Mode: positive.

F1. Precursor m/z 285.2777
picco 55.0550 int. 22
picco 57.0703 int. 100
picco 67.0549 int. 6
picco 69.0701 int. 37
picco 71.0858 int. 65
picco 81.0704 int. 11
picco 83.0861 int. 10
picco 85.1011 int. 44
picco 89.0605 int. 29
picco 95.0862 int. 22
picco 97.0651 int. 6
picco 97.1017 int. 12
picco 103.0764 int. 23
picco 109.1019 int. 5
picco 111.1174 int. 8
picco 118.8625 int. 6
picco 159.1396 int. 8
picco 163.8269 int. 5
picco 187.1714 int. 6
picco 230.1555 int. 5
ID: Tentatively stearic acid, CCCCCCCCCCCCCCCCCC(=O)O or a related isomer (C18H36O2, [M+H]+). Estimated probability 0.52. RT = 0.0 min.
Candidates for C18H36O2 [M+H]+, with the chance of each: stearic acid, CCCCCCCCCCCCCCCCCC(=O)O: 0.52 | ethyl hexadecanoate, CCCCCCCCCCCCCCCC(=O)OCC: 0.06 | none of these: 0.42
Peaks: 55.0550 C4H7+ | 57.0703 C4H9+ | 67.0549 C5H7+ | 69.0701 C5H9+ | 71.0858 C5H11+ | 81.0704 C6H9+ | 83.0861 C6H11+ | 85.1011 C6H13+ | 95.0862 C7H11+ | 97.0651 C6H9O+ | 97.1017 C7H13+ | 103.0764 C5H11O2+ | 109.1019 C8H13+ | 111.1174 C8H15+

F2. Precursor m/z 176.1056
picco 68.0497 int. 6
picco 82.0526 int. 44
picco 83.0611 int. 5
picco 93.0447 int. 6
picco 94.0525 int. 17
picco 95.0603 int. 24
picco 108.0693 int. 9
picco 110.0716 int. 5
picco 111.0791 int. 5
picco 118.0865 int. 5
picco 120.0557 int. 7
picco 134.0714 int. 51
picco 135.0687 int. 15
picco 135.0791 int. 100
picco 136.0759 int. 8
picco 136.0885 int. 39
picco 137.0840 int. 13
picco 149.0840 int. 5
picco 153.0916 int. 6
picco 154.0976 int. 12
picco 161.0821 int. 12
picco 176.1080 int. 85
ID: Best ion formula, uncertain: C11H14NO+. A better scan would help confirm this. RT = 0.1 min

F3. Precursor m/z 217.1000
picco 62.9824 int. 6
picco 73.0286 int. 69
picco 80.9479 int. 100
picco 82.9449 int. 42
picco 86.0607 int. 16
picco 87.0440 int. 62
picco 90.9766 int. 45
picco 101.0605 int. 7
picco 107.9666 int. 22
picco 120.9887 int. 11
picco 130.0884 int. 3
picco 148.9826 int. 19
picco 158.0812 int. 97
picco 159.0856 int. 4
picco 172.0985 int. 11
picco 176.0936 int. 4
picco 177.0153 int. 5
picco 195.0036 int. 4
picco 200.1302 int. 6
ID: Not annotated. RT = 0.1 min

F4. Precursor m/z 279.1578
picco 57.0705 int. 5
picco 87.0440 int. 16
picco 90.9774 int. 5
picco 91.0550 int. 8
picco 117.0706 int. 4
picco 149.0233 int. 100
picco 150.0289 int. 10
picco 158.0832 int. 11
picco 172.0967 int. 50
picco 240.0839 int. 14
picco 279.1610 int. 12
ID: Ion C16H23O4+, likely [M+H]+ of C16H22O4; structure open. Estimated probability 0.75. RT = 0.1 min.
Candidates for C16H22O4 [M+H]+, with the chance of each: Dibutyl phthalate, CCCCOC(=O)c1ccccc1C(=O)OCCCC: 0.26 | Diisobutyl phthalate, CC(C)COC(=O)c1ccccc1C(=O)OCC(C)C: 0.03 | none of these: 0.71
Peaks: 57.0705 C4H9+ | 87.0440 C4H7O2+ | 91.0550 C7H7+ | 149.0233 C8H5O3+ | 279.1610 C16H23O4+ (precursor)

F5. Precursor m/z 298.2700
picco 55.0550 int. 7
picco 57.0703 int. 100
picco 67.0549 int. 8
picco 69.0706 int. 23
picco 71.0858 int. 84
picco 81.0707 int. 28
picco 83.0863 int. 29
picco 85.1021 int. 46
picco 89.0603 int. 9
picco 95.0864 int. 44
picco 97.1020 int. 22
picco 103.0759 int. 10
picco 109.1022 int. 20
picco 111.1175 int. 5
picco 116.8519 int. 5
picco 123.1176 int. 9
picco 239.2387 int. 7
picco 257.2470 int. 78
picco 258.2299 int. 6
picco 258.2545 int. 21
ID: Unassigned. RT = 0.1 min

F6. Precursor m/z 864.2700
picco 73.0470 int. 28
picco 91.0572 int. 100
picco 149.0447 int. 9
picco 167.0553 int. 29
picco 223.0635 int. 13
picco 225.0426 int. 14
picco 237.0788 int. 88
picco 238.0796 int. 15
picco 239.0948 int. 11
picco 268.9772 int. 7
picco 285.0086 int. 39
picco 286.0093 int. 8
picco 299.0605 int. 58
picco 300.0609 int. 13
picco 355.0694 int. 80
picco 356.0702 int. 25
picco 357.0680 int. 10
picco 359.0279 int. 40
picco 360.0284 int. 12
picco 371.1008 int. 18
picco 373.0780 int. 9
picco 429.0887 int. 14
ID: Reads as siloxane background ion. Estimated probability 0.95. RT = 0.1 min

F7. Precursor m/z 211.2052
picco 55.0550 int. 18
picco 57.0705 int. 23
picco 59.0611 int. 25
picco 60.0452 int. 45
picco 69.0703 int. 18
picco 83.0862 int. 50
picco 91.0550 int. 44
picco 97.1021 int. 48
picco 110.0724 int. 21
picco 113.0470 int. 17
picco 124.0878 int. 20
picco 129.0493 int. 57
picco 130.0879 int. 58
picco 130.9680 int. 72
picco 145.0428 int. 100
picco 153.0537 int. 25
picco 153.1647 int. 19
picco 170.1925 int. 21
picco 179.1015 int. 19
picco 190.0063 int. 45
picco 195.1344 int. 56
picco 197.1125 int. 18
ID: No confident match or formula. RT = 0.1 min

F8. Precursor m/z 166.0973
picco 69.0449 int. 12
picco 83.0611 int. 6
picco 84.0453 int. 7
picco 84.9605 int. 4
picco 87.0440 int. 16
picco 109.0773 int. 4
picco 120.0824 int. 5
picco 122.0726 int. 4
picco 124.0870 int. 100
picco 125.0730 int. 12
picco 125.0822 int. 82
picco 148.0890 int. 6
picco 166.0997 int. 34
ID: Ion C8H12N3O+, likely [M+H]+ of C8H11N3O; structure open. Estimated probability 0.88. RT = 0.1 min.
Candidates for C8H11N3O [M+H]+, with the chance of each: N-(2,5-dimethylpyrimidin-4-yl)acetamide, CC(=O)Nc1nc(C)ncc1C (in silico): 0.09 | CC(=O)Nc1cnc(C)nc1C (in silico): 0.04 | CC(=O)Nc1nc(C)cnc1C (in silico): 0.04 | none of these: 0.83
Peaks: 69.0449 C3H5N2+ (C5H7NO lost) | 83.0611 C4H7N2+ (C4H5NO lost) | 84.0453 C4H6NO+ (C4H6N2 lost) | 124.0870 C6H10N3+ (C2H2O lost)

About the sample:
Mass spectrometer: Q Exactive
Preparation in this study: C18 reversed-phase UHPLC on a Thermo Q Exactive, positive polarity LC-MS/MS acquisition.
Sample: method: C18 RP-UHPLC, positive mode, Q Exactive; run type: pooled QC
Title: ONR HumanStudy
MassIVE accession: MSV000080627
